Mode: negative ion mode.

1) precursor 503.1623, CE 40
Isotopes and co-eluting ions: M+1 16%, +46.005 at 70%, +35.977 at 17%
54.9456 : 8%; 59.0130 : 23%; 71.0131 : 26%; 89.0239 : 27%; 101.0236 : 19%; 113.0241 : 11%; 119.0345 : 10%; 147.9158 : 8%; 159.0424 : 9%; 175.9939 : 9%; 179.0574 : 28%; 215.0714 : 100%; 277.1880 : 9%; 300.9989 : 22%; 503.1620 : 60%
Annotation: No annotation. It comes off at 3.8 min.

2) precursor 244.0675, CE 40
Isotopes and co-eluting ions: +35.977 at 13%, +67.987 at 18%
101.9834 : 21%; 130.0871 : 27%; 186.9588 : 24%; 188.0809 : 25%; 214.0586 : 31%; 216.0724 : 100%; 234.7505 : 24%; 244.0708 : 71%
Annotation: Losses from the precursor: CO to 216.0724. It comes off at 3.8 min.

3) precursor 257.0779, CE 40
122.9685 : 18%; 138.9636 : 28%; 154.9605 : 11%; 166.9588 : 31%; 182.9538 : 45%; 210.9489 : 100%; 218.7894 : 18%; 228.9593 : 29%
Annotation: Likely inorganic or metal-containing ion. The spectrum may be mixed. It comes off at 3.8 min.

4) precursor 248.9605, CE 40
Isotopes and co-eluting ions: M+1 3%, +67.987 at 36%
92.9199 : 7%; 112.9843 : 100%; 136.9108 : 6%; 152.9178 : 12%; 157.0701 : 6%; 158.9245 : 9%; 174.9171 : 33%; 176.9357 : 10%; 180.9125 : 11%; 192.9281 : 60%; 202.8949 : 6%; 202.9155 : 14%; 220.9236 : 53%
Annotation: Likely inorganic or metal-containing ion. It comes off at 3.8 min.

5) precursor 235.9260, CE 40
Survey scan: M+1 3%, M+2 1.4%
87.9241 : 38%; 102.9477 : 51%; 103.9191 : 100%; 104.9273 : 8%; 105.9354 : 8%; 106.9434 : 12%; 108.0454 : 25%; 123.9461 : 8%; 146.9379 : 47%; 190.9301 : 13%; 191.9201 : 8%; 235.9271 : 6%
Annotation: Likely inorganic or metal-containing ion. It comes off at 3.8 min.

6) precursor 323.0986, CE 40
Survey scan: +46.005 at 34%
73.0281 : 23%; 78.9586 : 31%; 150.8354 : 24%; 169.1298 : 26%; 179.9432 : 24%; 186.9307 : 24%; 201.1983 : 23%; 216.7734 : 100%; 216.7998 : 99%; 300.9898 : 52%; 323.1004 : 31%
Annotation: The ion is C12H19O10-. This scan alone may not settle the call. Some main peaks are unassigned, so the spectrum may be mixed. It comes off at 3.8 min.

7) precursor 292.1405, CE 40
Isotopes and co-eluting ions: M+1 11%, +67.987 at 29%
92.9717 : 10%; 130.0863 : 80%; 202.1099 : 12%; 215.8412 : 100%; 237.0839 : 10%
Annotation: The ion is C12H22NO7-. This scan alone may not settle the call. It comes off at 3.8 min.

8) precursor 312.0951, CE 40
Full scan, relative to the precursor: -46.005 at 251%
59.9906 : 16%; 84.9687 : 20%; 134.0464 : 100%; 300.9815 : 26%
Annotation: Tentative composition C11H14N5O6-. It comes off at 3.8 min.
Peak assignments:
- m/z 134.0464 C5H4N5-

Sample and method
Sample origin: Triticum aestivum
Acquired on: Thermo Q Exactive HF-X Orbitrap
Extract: 80% methanol
Material: grain
Strain: Zhoumai 22
Method: negative polarity, C18
Sample metadata: cultivar: ZM22; chromatography: Reversed phase; Thermo Hypersil GOLD C18 (100 x 2.1mm, 1.9um)
Study: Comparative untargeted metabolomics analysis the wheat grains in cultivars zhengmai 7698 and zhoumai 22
